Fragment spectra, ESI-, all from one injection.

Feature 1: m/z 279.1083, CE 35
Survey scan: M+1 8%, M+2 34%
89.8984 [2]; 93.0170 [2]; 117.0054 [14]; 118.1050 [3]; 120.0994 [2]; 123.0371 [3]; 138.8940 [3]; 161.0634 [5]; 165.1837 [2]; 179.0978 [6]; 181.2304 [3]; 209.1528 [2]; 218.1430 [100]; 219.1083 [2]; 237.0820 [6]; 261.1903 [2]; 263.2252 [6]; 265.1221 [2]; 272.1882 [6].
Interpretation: Ion formula C11H19O8-; adduct and structure open. A better scan would help confirm this. Some main peaks are unassigned, so the spectrum may be mixed. Retention time: 1801 s.

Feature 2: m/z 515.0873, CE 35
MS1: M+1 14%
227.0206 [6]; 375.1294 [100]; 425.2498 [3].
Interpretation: Formula candidates: C13H29N2O13P2S-, score 0.25. Retention time: 1803 s.

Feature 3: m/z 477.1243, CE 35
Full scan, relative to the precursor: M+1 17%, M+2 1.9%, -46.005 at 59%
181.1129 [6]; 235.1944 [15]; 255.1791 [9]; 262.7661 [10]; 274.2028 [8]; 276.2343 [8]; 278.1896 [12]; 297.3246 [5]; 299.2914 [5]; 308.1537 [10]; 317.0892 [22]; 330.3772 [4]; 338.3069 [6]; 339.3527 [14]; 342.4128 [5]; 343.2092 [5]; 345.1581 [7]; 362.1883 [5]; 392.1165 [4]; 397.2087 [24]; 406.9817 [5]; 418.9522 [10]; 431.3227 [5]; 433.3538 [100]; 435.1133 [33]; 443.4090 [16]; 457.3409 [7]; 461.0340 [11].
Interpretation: Best ion formula, uncertain: C19H25O14-. This ion alone may not settle the call. Some main peaks are unassigned, so the spectrum may be mixed. Retention time: 1803 s.

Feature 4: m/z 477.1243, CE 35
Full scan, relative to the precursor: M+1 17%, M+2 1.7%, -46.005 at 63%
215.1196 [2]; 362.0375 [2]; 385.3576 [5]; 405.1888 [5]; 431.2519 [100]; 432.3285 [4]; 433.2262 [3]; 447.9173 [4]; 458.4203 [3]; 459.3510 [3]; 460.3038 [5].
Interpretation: Best ion formula, uncertain: C19H25O14-. This ion alone may not settle the call. Some main peaks are unassigned, so the spectrum may be mixed. Retention time: 1805 s.

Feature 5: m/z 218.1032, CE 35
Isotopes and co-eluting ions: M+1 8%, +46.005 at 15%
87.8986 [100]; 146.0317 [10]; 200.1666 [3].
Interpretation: Best ion formula, uncertain: C9H16NO5-. Some main peaks are unassigned, so the spectrum may be mixed. Retention time: 1805 s.

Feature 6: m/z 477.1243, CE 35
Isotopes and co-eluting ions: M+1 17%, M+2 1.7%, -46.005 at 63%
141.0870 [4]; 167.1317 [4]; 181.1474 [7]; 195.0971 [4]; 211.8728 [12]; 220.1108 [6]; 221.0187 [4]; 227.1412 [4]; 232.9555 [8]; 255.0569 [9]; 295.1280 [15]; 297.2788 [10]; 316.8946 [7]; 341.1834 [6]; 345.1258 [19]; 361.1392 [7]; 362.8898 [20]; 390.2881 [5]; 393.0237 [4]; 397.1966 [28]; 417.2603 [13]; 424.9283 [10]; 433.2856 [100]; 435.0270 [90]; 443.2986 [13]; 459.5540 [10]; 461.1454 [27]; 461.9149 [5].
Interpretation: Best ion formula, uncertain: C19H25O14-. This ion alone may not settle the call. Some main peaks are unassigned, so the spectrum may be mixed. Retention time: 1806 s.

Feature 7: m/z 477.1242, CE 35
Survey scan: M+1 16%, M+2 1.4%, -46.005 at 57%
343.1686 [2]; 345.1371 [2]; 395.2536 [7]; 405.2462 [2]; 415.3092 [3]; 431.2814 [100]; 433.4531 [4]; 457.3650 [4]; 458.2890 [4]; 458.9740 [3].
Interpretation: Best ion formula, uncertain: C19H25O14-. This ion alone may not settle the call. Some main peaks are unassigned, so the spectrum may be mixed. Retention time: 1807 s.

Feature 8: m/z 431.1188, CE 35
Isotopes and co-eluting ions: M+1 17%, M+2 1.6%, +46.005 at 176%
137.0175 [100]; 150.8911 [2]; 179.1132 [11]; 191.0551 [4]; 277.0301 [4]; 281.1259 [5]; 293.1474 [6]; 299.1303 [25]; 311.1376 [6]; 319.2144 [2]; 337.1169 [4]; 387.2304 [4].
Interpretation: Ion formula C18H23O12-; adduct and structure open. A better scan would help confirm this. Some main peaks are unassigned, so the spectrum may be mixed. Retention time: 1808 s.

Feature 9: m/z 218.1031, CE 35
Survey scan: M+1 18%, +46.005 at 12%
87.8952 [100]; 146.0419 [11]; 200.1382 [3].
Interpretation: Best ion formula, uncertain: C9H16NO5-. Some main peaks are unassigned, so the spectrum may be mixed. Retention time: 1808 s.

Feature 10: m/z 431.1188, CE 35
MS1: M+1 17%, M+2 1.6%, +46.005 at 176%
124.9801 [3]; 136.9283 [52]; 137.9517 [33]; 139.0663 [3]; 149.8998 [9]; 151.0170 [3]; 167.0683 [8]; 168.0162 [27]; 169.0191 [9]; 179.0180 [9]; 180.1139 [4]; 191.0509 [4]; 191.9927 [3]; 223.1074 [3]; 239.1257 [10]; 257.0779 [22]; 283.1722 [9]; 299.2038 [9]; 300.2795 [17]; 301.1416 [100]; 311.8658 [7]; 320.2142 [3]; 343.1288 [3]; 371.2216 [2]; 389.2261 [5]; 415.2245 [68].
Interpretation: Ion formula C18H23O12-; adduct and structure open. A better scan would help confirm this. Some main peaks are unassigned, so the spectrum may be mixed. Retention time: 1808 s.

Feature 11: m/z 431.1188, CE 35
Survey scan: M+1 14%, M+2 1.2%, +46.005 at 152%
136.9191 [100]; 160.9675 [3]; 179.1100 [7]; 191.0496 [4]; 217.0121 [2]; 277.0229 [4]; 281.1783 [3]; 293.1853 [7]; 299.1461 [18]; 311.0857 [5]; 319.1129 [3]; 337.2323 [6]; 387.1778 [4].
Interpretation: Ion formula C18H23O12-; adduct and structure open. A better scan would help confirm this. Some main peaks are unassigned, so the spectrum may be mixed. Retention time: 1810 s.

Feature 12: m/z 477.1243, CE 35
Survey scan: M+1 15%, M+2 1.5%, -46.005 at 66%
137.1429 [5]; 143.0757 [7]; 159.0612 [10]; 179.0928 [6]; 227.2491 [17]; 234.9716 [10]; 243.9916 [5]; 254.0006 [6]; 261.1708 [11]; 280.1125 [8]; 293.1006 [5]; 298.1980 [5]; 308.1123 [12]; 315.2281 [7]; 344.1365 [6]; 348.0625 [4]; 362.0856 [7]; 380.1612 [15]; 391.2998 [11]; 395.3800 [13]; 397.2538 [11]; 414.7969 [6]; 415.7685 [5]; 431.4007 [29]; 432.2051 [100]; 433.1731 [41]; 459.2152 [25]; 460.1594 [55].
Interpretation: Best ion formula, uncertain: C19H25O14-. This ion alone may not settle the call. Some main peaks are unassigned, so the spectrum may be mixed. Retention time: 1810 s.

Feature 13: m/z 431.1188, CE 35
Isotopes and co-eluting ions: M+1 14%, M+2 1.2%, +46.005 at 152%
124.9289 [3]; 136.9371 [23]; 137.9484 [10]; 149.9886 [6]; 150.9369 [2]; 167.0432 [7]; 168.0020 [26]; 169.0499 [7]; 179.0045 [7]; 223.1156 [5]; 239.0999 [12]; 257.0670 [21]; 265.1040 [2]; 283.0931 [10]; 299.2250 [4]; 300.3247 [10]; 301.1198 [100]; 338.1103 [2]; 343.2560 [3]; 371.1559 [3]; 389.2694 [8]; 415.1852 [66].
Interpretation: Ion formula C18H23O12-; adduct and structure open. A better scan would help confirm this. Some main peaks are unassigned, so the spectrum may be mixed. Retention time: 1811 s.

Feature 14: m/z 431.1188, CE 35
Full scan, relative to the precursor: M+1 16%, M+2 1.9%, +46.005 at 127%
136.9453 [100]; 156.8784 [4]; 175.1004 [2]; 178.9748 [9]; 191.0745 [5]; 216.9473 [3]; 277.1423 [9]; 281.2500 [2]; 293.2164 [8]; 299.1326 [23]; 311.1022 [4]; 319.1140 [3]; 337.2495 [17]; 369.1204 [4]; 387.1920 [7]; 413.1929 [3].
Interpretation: Ion formula C18H23O12-; adduct and structure open. A better scan would help confirm this. Some main peaks are unassigned, so the spectrum may be mixed. Retention time: 1812 s.

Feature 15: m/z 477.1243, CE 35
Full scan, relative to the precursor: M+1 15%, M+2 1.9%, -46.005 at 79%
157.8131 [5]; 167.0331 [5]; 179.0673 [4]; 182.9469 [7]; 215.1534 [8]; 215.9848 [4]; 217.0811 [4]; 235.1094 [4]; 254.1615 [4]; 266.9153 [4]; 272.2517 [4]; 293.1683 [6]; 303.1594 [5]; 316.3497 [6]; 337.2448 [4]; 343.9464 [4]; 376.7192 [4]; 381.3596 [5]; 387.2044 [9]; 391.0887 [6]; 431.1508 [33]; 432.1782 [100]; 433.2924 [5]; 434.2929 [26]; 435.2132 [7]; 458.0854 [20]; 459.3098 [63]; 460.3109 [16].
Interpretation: Best ion formula, uncertain: C19H25O14-. This ion alone may not settle the call. Some main peaks are unassigned, so the spectrum may be mixed. Retention time: 1812 s.

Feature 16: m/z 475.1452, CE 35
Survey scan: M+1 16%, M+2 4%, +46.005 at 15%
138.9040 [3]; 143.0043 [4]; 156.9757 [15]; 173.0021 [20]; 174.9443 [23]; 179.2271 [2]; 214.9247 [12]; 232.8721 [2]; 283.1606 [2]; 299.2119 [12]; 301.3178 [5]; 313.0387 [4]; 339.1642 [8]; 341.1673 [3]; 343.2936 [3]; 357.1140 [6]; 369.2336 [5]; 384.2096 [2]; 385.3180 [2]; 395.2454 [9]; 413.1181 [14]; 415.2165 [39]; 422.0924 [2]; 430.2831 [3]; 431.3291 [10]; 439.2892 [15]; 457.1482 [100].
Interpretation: Ion formula C20H27O13-; adduct and structure open. A better scan would help confirm this. Some main peaks are unassigned, so the spectrum may be mixed. Retention time: 1813 s.

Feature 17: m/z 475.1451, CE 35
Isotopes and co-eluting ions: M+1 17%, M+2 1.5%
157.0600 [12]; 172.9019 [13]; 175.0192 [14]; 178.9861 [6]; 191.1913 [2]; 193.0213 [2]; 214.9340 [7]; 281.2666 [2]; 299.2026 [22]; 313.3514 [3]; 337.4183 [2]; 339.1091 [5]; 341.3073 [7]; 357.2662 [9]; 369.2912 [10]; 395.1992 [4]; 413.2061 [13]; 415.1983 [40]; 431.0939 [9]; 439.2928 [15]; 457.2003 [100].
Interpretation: Ion formula C20H27O13-; adduct and structure open. A better scan would help confirm this. Some main peaks are unassigned, so the spectrum may be mixed. Retention time: 1814 s.

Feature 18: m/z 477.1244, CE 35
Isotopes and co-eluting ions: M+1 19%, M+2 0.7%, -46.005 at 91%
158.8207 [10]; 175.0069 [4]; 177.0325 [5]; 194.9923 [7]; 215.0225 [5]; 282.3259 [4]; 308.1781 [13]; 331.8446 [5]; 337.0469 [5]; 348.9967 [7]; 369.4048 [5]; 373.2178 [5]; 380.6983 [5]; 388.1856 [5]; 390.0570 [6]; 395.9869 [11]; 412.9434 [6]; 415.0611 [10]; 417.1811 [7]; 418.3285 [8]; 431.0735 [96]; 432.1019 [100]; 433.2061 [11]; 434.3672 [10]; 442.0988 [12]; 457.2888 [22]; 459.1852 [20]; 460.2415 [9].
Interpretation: Best ion formula, uncertain: C19H25O14-. This ion alone may not settle the call. Some main peaks are unassigned, so the spectrum may be mixed. Retention time: 1814 s.

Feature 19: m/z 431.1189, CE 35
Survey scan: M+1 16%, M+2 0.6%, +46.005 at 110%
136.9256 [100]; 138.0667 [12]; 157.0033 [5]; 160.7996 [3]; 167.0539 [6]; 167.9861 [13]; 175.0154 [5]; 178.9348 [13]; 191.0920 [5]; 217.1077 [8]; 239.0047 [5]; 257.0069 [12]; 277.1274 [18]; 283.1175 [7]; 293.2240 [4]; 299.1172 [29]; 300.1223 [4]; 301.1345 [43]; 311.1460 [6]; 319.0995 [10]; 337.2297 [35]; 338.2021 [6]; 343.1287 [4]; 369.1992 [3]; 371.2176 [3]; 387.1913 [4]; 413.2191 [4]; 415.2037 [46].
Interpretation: Ion formula C18H23O12-; adduct and structure open. A better scan would help confirm this. Some main peaks are unassigned, so the spectrum may be mixed. Retention time: 1815 s.

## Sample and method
Listed for the study as a whole: Petroselinum crispum, blank sample
Instrument: LTQ-FT (Thermo Fisher Scientific)
This injection: treatment: cultivation shelf grown, 34S labeled; tissue: root; cultivar: Paramount
Title: LC-MS analysis of parsley
